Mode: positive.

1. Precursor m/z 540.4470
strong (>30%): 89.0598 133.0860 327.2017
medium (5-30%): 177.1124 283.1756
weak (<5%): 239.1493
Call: [M+NH4]+ of C28H58O8; a weak lead is CCCCCCCCCCCCCCOCCOCCOCCOCCOCCOCCOCCO or something close to it. Class: Organooxygen compounds. Confidence 0.61. Eluted at 11.3 min.
Ranked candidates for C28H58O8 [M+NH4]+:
CCCCCCCCCCCCCCOCCOCCOCCOCCOCCOCCOCCO, p=61%
something else, p=39%
Peak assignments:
m/z 327.2017 C14H31O8+
m/z 283.1756 C12H27O7+
m/z 239.1493 C10H23O6+

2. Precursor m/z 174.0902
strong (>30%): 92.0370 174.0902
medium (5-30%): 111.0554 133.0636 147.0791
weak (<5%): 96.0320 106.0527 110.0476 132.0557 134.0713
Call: Precursor loses HCN to 147.0791. Fragments with one fitting formula: 134.0713 C7H8N3+, 132.0557 C7H6N3+. No confident formula. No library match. Eluted at 11.5 min.

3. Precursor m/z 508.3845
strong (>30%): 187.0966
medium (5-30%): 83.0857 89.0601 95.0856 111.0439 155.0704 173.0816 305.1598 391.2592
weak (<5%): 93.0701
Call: [M+NH4]+ of C26H50O8; a weak lead is CCCCCCCCCCCCOCCOCCOCCOCCOC(=O)CCCCC(=O)O or something close to it. Class: Fatty Acyls. Confidence 0.52. Eluted at 11.2 min.
Peak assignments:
m/z 187.0966 C9H15O4+
m/z 173.0816 C8H13O4+
m/z 155.0704 C8H11O3+
m/z 111.0439 C6H7O2+
m/z 95.0856 C7H11+
m/z 93.0701 C7H9+
m/z 89.0601 C4H9O2+
m/z 83.0857 C6H11+

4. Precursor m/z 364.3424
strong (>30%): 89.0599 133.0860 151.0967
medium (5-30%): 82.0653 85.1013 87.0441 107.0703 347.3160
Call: [M+NH4]+ of C20H42O4; a weak lead is 2-[2-(2-tetradecoxyethoxy)ethoxy]ethanol, CCCCCCCCCCCCCCOCCOCCOCCO or something close to it. Class: Organooxygen compounds. Confidence 0.60. Eluted at 11.5 min.
Ranked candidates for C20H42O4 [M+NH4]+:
2-[2-(2-tetradecoxyethoxy)ethoxy]ethanol, CCCCCCCCCCCCCCOCCOCCOCCO, p=60%
something else, p=40%
Peak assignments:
m/z 347.3160 C20H43O4+ (loss of NH3)
m/z 151.0967 C6H15O4+
m/z 107.0703 C4H11O3+
m/z 87.0441 C4H7O2+
m/z 85.1013 C6H13+

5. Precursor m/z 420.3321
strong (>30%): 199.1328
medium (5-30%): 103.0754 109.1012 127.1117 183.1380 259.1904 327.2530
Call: [M+NH4]+ of C22H42O6; a weak lead is Bis(2-butoxyethyl) decanedioate, CCCCOCCOC(=O)CCCCCCCCC(=O)OCCOCCCC or something close to it. Confidence 0.56. Eluted at 11.1 min.
Peak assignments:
m/z 327.2530 C19H35O4+ (loss of C3H11NO2)
m/z 259.1904 C14H27O4+
m/z 199.1328 C11H19O3+
m/z 183.1380 C11H19O2+
m/z 127.1117 C8H15O+
m/z 109.1012 C8H13+
m/z 103.0754 C5H11O2+

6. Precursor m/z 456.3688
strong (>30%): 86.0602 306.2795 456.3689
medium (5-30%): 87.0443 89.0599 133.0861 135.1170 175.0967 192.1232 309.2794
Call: Likely formula C26H49NO5 ([M+H]+, ion C26H50NO5+). Confidence 0.71. Eluted at 11.2 min.
Peak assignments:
m/z 456.3689 precursor
m/z 309.2794 C20H37O2+
m/z 306.2795 C20H36NO+
m/z 192.1232 C8H18NO4+
m/z 175.0967 C8H15O4+
m/z 135.1170 C10H15+
m/z 87.0443 C4H7O2+
m/z 86.0602 C4H8NO+

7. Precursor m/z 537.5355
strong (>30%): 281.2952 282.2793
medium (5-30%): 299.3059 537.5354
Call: [M+H]+ of C34H68N2O2; probably N-[2-(hexadecanoylamino)ethyl]hexadecanamide, CCCCCCCCCCCCCCCC(=O)NCCNC(=O)CCCCCCCCCCCCCCC or a near isomer. Class: Fatty Acyls. Confidence 0.73. Eluted at 11.6 min.
Ranked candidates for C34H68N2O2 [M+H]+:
N-[2-(hexadecanoylamino)ethyl]hexadecanamide, CCCCCCCCCCCCCCCC(=O)NCCNC(=O)CCCCCCCCCCCCCCC, p=73%
2-hexyl-N-[2-(2-hexyldecanoylamino)ethyl]decanamide, CCCCCCCCC(CCCCCC)C(=O)NCCNC(=O)C(CCCCCC)CCCCCCCC, p=4%
something else, p=23%
Peak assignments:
m/z 537.5354 precursor
m/z 299.3059 C18H39N2O+
m/z 282.2793 C18H36NO+
m/z 281.2952 C18H37N2+

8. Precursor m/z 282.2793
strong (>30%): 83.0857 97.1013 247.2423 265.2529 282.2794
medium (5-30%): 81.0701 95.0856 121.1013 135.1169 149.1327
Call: Tentatively the lipid FA 18:1 amide (C18H35NO, [M+H]+). Confidence 0.64. Eluted at 11.3 min.
Peak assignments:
m/z 282.2794 precursor
m/z 265.2529 C18H33O+ (loss of NH3)
m/z 247.2423 C18H31+ (loss of H2O + NH3)
m/z 149.1327 C11H17+
m/z 135.1169 C10H15+
m/z 121.1013 C9H13+
m/z 97.1013 C7H13+
m/z 95.0856 C7H11+
m/z 83.0857 C6H11+
m/z 81.0701 C6H9+

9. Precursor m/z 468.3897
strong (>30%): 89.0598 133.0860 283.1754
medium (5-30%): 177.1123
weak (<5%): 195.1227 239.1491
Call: Likely formula C24H50O7 ([M+NH4]+, ion C24H54NO7+). Class: Organooxygen compounds. Confidence 0.84. Eluted at 10.9 min.
Ranked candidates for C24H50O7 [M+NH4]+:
Hexaethylene glycol monododecyl ether, CCCCCCCCCCCCOCCOCCOCCOCCOCCOCCO, p=38%
CCCCCCCCCCC(C)OCCOCCOCCOCCOCCOCCO (in silico), p=5%
something else, p=57%
Peak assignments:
m/z 283.1754 C12H27O7+
m/z 239.1491 C10H23O6+
m/z 195.1227 C8H19O5+

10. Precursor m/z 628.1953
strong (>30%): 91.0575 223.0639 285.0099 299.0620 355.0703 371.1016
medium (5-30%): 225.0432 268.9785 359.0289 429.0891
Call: Reads as siloxane background ion. Confidence 0.95. Eluted at 11.6 min.

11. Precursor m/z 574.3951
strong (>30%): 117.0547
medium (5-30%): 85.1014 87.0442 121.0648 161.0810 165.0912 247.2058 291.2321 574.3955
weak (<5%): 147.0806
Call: [M+NH4]+ of C30H52O9; a weak lead is CCCCCCCCCc1ccc(OCCOCCOCCOCCOCCOCCOCC(=O)OC)cc1 or something close to it. Class: Phenol ethers. Confidence 0.53. Eluted at 11.0 min.
Ranked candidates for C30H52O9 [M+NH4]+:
CCCCCCCCCc1ccc(OCCOCCOCCOCCOCCOCCOCC(=O)OC)cc1, p=41%
CCCCCCCCCc1ccc(OCCOCCOCCOCCOCCOCCOCCC(=O)O)cc1, p=19%
something else, p=40%
Peak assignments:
m/z 574.3955 precursor
m/z 291.2321 C19H31O2+
m/z 247.2058 C17H27O+
m/z 165.0912 C10H13O2+
m/z 161.0810 C7H13O4+
m/z 147.0806 C10H11O+
m/z 121.0648 C8H9O+
m/z 117.0547 C5H9O3+
m/z 87.0442 C4H7O2+
m/z 85.1014 C6H13+

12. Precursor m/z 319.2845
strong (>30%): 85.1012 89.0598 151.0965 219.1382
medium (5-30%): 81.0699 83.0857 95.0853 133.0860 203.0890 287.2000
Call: Best ion formula, uncertain: C18H39O4+. This scan alone may not settle the call. Confidence 0.89. Eluted at 10.9 min.
Ranked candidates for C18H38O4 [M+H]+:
Triethylene Glycol Monododecyl Ether, CCCCCCCCCCCCOCCOCCOCCO, p=12%
2-[2-[2-(5-methylundecoxy)ethoxy]ethoxy]ethanol, CCCCCCC(C)CCCCOCCOCCOCCO, p=3%
something else, p=85%
Peak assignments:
m/z 151.0965 C6H15O4+
m/z 95.0853 C7H11+
m/z 85.1012 C6H13+
m/z 83.0857 C6H11+
m/z 81.0699 C6H9+

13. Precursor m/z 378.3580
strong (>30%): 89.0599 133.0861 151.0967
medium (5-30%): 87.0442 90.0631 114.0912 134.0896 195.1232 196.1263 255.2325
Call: [M+NH4]+ of C21H44O4; a weak lead is 2-[2-(2-pentadecoxyethoxy)ethoxy]ethanol, CCCCCCCCCCCCCCCOCCOCCOCCO or something close to it. Class: Organooxygen compounds. Confidence 0.50. Eluted at 11.2 min.
Ranked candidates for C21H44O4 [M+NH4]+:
2-[2-(2-pentadecoxyethoxy)ethoxy]ethanol, CCCCCCCCCCCCCCCOCCOCCOCCO, p=50%
something else, p=50%
Peak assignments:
m/z 151.0967 C6H15O4+
m/z 87.0442 C4H7O2+

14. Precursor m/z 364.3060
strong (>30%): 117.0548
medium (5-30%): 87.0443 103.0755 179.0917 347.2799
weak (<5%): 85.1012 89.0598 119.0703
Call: [M+NH4]+ of C19H38O5; a weak lead is methyl 2-[2-(2-dodecoxyethoxy)ethoxy]acetate, CCCCCCCCCCCCOCCOCCOCC(=O)OC or something close to it. Confidence 0.55. Eluted at 11.3 min.
Ranked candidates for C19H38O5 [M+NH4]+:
methyl 2-[2-(2-dodecoxyethoxy)ethoxy]acetate, CCCCCCCCCCCCOCCOCCOCC(=O)OC, p=55%
something else, p=45%
Peak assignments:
m/z 347.2799 C19H39O5+ (loss of NH3)
m/z 179.0917 C7H15O5+
m/z 119.0703 C5H11O3+
m/z 117.0548 C5H9O3+
m/z 103.0755 C5H11O2+
m/z 87.0443 C4H7O2+
m/z 85.1012 C6H13+

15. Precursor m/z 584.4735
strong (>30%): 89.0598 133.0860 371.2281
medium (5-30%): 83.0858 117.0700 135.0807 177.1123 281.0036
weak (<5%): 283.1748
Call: [M+NH4]+ of C30H62O9; a weak lead is CCCCCCCCCCCCCCOCCOCCOCCOCCOCCOCCOCCOCCO or something close to it. Class: Organooxygen compounds. Confidence 0.58. Eluted at 11.3 min.
Ranked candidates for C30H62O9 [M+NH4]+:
CCCCCCCCCCCCCCOCCOCCOCCOCCOCCOCCOCCOCCO, p=58%
something else, p=42%
Peak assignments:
m/z 371.2281 C16H35O9+
m/z 283.1748 C12H27O7+
m/z 177.1123 C8H17O4+
m/z 135.0807 C9H11O+
m/z 133.0860 C6H13O3+
m/z 117.0700 C9H9+
m/z 89.0598 C4H9O2+
m/z 83.0858 C6H11+

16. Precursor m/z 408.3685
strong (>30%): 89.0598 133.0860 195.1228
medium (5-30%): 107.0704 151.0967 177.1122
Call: [M+NH4]+ of C22H46O5; a weak lead is 2-[2-[2-(2-tetradecoxyethoxy)ethoxy]ethoxy]ethanol, CCCCCCCCCCCCCCOCCOCCOCCOCCO or something close to it. Class: Organooxygen compounds. Confidence 0.65. Eluted at 11.4 min.
Ranked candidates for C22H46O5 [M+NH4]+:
2-[2-[2-(2-tetradecoxyethoxy)ethoxy]ethoxy]ethanol, CCCCCCCCCCCCCCOCCOCCOCCOCCO, p=65%
something else, p=35%
Peak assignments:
m/z 195.1228 C8H19O5+
m/z 151.0967 C6H15O4+
m/z 107.0704 C4H11O3+

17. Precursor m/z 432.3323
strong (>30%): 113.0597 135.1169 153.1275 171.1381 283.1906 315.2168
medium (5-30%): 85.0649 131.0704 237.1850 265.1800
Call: Likely formula C23H42O6 ([M+NH4]+, ion C23H46NO6+). Confidence 0.72. Eluted at 11.1 min.
Peak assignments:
m/z 315.2168 C17H31O5+
m/z 237.1850 C15H25O2+
m/z 171.1381 C10H19O2+
m/z 153.1275 C10H17O+
m/z 135.1169 C10H15+
m/z 131.0704 C6H11O3+
m/z 113.0597 C6H9O2+
m/z 85.0649 C5H9O+

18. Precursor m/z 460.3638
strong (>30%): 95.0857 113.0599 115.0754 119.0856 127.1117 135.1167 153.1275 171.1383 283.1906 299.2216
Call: Best ion formula, uncertain: C25H50NO6+. Confidence 0.52. Eluted at 11.5 min.
Peak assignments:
m/z 299.2216 C17H31O4+
m/z 171.1383 C10H19O2+
m/z 153.1275 C10H17O+
m/z 135.1167 C10H15+
m/z 127.1117 C8H15O+
m/z 119.0856 C9H11+
m/z 115.0754 C6H11O2+
m/z 113.0599 C6H9O2+
m/z 95.0857 C7H11+

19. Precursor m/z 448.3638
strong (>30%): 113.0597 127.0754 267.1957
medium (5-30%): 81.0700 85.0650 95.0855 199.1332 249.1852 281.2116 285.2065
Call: Likely formula C24H46O6 ([M+NH4]+, ion C24H50NO6+). This scan alone may not settle the call. Confidence 0.72. Eluted at 11.2 min.
Peak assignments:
m/z 199.1332 C11H19O3+
m/z 127.0754 C7H11O2+
m/z 113.0597 C6H9O2+
m/z 95.0855 C7H11+
m/z 85.0650 C5H9O+
m/z 81.0700 C6H9+

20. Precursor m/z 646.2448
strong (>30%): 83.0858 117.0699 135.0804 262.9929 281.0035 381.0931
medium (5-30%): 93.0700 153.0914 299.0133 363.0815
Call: Fragments with one fitting formula: 153.0914 C9H13O2+, 135.0804 C9H11O+, 117.0699 C9H9+, 93.0700 C7H9+, 83.0858 C6H11+. Formula candidates: C27H40N3O15+ 0.18. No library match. Eluted at 10.9 min.

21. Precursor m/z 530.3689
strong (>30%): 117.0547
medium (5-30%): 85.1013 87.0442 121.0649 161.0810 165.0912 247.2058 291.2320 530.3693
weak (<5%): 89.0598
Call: [M+NH4]+ of C28H48O8; a weak lead is CCCCCCCCCc1ccc(OCCOCCOCCOCCOCCOCC(=O)OC)cc1 or something close to it. Confidence 0.52. Eluted at 11.0 min.
Ranked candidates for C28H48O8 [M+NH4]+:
CCCCCCCCCc1ccc(OCCOCCOCCOCCOCCOCC(=O)OC)cc1, p=27%
CCCCCCC(C)(C)c1ccc(OCCOCCOCCOCCOCCOCC(=O)OC)cc1 (in silico), p=9%
something else, p=64%
Peak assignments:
m/z 530.3693 precursor
m/z 291.2320 C19H31O2+
m/z 247.2058 C17H27O+
m/z 165.0912 C10H13O2+
m/z 161.0810 C7H13O4+
m/z 121.0649 C8H9O+
m/z 117.0547 C5H9O3+
m/z 87.0442 C4H7O2+
m/z 85.1013 C6H13+

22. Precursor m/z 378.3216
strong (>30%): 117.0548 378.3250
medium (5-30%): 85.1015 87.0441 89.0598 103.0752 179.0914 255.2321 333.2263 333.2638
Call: Precursor loses C2H7N to 333.2638. Formula candidates: C20H44NO5+ 0.87. Assuming C20H44NO5+: main product ions: 333.2638 C18H37O5+, 179.0914 C7H15O5+, 117.0548 C5H9O3+, 103.0752 C5H11O2+, 87.0441 C4H7O2+, 85.1015 C6H13+. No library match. Eluted at 11.1 min.

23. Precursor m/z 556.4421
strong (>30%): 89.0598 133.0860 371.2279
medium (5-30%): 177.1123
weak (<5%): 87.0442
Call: [M+NH4]+ of C28H58O9; probably Octaethylene glycol monododecyl ether, CCCCCCCCCCCCOCCOCCOCCOCCOCCOCCOCCOCCO or a near isomer. Class: Organooxygen compounds. Confidence 0.75. Eluted at 10.9 min.
Ranked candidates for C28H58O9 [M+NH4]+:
Octaethylene glycol monododecyl ether, CCCCCCCCCCCCOCCOCCOCCOCCOCCOCCOCCOCCO, p=75%
something else, p=25%
Peak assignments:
m/z 371.2279 C16H35O9+
m/z 177.1123 C8H17O4+
m/z 133.0860 C6H13O3+
m/z 89.0598 C4H9O2+
m/z 87.0442 C4H7O2+

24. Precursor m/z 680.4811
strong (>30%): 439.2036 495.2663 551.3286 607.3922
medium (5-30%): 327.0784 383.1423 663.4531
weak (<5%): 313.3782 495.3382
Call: Likely Tris(2,4-di-tert-butylphenyl)phosphate, CC(C)(C)c1ccc(OP(=O)(Oc2ccc(C(C)(C)C)cc2C(C)(C)C)Oc2ccc(C(C)(C)C)cc2C(C)(C)C)c(C(C)(C)C)c1 (C42H63O4P, [M+NH4]+). Class: Organic phosphoric acids and derivatives. Confidence 0.84. Eluted at 11.7 min.
Ranked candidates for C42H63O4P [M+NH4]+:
Tris(2,4-di-tert-butylphenyl)phosphate, CC(C)(C)c1ccc(OP(=O)(Oc2ccc(C(C)(C)C)cc2C(C)(C)C)Oc2ccc(C(C)(C)C)cc2C(C)(C)C)c(C(C)(C)C)c1, p=84%
something else, p=16%
Peak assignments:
m/z 663.4531 C42H64O4P+ (loss of NH3)
m/z 607.3922 C38H56O4P+ (loss of C4H11N)
m/z 551.3286 C34H48O4P+
m/z 495.2663 C30H40O4P+
m/z 439.2036 C26H32O4P+
m/z 383.1423 C22H24O4P+
m/z 327.0784 C18H16O4P+

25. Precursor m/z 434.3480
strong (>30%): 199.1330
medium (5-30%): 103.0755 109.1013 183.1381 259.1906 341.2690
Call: Best ion formula, uncertain: C23H48NO6+. Confidence 0.81. Eluted at 11.2 min.
Peak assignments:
m/z 341.2690 C20H37O4+ (loss of C3H11NO2)
m/z 259.1906 C14H27O4+
m/z 199.1330 C11H19O3+
m/z 183.1381 C11H19O2+
m/z 109.1013 C8H13+
m/z 103.0755 C5H11O2+

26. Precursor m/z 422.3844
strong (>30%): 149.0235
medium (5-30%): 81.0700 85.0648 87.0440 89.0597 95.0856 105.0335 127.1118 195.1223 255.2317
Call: Best ion formula, uncertain: C23H52NO5+. This scan alone may not settle the call. Eluted at 11.2 min.

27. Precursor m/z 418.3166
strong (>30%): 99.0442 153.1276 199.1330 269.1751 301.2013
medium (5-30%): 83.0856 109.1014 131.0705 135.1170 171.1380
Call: Likely formula C22H40O6 ([M+NH4]+, ion C22H44NO6+). Confidence 0.71. Eluted at 11.0 min.
Peak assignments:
m/z 301.2013 C16H29O5+
m/z 199.1330 C11H19O3+
m/z 171.1380 C10H19O2+
m/z 153.1276 C10H17O+
m/z 135.1170 C10H15+
m/z 131.0705 C6H11O3+
m/z 109.1014 C8H13+
m/z 99.0442 C5H7O2+
m/z 83.0856 C6H11+

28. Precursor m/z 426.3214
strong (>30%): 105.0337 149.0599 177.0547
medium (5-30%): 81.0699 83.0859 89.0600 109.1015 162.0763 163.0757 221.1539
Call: Best ion formula, uncertain: C24H44NO5+. Confidence 0.69. Eluted at 11.1 min.
Peak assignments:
m/z 221.1539 C14H21O2+
m/z 177.0547 C10H9O3+
m/z 163.0757 C10H11O2+
m/z 162.0763 C6H12NO4+
m/z 149.0599 C9H9O2+
m/z 109.1015 C8H13+
m/z 105.0337 C7H5O+
m/z 83.0859 C6H11+
m/z 81.0699 C6H9+

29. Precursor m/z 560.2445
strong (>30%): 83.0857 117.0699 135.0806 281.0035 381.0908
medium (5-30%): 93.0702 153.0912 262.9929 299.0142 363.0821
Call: Fragments with one fitting formula: 135.0806 C9H11O+, 117.0699 C9H9+, 93.0702 C7H9+, 83.0857 C6H11+. Formula candidates: C24H38N3O12+ 0.18. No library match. Eluted at 11.3 min.

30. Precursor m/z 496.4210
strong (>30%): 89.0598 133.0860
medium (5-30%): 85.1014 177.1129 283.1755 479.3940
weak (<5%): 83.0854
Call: Likely formula C26H54O7 ([M+NH4]+, ion C26H58NO7+). Class: Organooxygen compounds. Confidence 0.90. Eluted at 11.4 min.
Ranked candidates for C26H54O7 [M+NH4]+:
3,6,9,12,15,18-Hexaoxadotriacontan-1-ol, CCCCCCCCCCCCCCOCCOCCOCCOCCOCCOCCO, p=30%
CCCCCCCCCCCCC(C)OCCOCCOCCOCCOCCOCCO (in silico), p=7%
something else, p=63%
Peak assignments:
m/z 479.3940 C26H55O7+ (loss of NH3)
m/z 283.1755 C12H27O7+
m/z 85.1014 C6H13+
m/z 83.0854 C6H11+

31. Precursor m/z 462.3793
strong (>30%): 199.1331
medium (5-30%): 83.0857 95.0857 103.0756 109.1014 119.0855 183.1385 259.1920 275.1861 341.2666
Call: Best ion formula, uncertain: C25H52NO6+. This ion alone may not settle the call. Confidence 0.68. Eluted at 11.2 min.
Peak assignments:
m/z 275.1861 C14H27O5+
m/z 199.1331 C11H19O3+
m/z 183.1385 C11H19O2+
m/z 119.0855 C9H11+
m/z 109.1014 C8H13+
m/z 103.0756 C5H11O2+
m/z 95.0857 C7H11+
m/z 83.0857 C6H11+

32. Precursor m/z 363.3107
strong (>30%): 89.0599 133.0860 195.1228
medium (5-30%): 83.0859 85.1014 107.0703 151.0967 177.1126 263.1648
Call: [M+H]+ of C20H42O5; a weak lead is 3,6,9,12-Tetraoxatetracosan-1-ol, CCCCCCCCCCCCOCCOCCOCCOCCO or something close to it. Class: Organooxygen compounds. Confidence 0.58. Eluted at 10.9 min.
Ranked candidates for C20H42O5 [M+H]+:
3,6,9,12-Tetraoxatetracosan-1-ol, CCCCCCCCCCCCOCCOCCOCCOCCO, p=30%
2-[2-[2-[2-(3-methylundecoxy)ethoxy]ethoxy]ethoxy]ethanol, CCCCCCCCC(C)CCOCCOCCOCCOCCO, p=3%
something else, p=67%
Peak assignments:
m/z 195.1228 C8H19O5+
m/z 151.0967 C6H15O4+
m/z 107.0703 C4H11O3+
m/z 85.1014 C6H13+
m/z 83.0859 C6H11+

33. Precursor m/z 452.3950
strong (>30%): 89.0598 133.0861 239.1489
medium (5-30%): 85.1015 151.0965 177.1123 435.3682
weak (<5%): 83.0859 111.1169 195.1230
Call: [M+NH4]+ of C24H50O6; probably CCCCCCCCCCCCCCOCCOCCOCCOCCOCCO or a near isomer. Class: Organooxygen compounds. Confidence 0.73. Eluted at 11.5 min.
Ranked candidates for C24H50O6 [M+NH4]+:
CCCCCCCCCCCCCCOCCOCCOCCOCCOCCO, p=73%
something else, p=27%
Peak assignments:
m/z 435.3682 C24H51O6+ (loss of NH3)
m/z 239.1489 C10H23O6+
m/z 195.1230 C8H19O5+
m/z 151.0965 C6H15O4+
m/z 111.1169 C8H15+
m/z 85.1015 C6H13+
m/z 83.0859 C6H11+

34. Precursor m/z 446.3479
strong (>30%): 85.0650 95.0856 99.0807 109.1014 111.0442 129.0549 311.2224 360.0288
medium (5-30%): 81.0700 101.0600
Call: Likely formula C24H44O6 ([M+NH4]+, ion C24H48NO6+). Confidence 0.81. Eluted at 11.0 min.
Ranked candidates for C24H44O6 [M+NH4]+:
[3-(2,3-dihydroxypropoxy)-3-oxopropyl] (Z)-octadec-9-enoate, CCCCCCCCC=CCCCCCCCC(=O)OCCC(=O)OCC(O)CO, p=20%
Sorbitan monooleate, CCCCCCCCC=CCCCCCCCC(=O)OCC(O)C1OCC(O)C1O, p=11%
something else, p=69%
Peak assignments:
m/z 129.0549 C6H9O3+
m/z 111.0442 C6H7O2+
m/z 109.1014 C8H13+
m/z 101.0600 C5H9O2+
m/z 99.0807 C6H11O+
m/z 95.0856 C7H11+
m/z 85.0650 C5H9O+
m/z 81.0700 C6H9+

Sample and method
Source given for the study: environmental samples
MS platform: Q Exactive
Study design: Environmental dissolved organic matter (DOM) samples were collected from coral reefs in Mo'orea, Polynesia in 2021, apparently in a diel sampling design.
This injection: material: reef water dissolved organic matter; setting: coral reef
Data set: Moorea2021 Diel PearlJam Recharge
Keywords: Coral reefs, DOM
Repository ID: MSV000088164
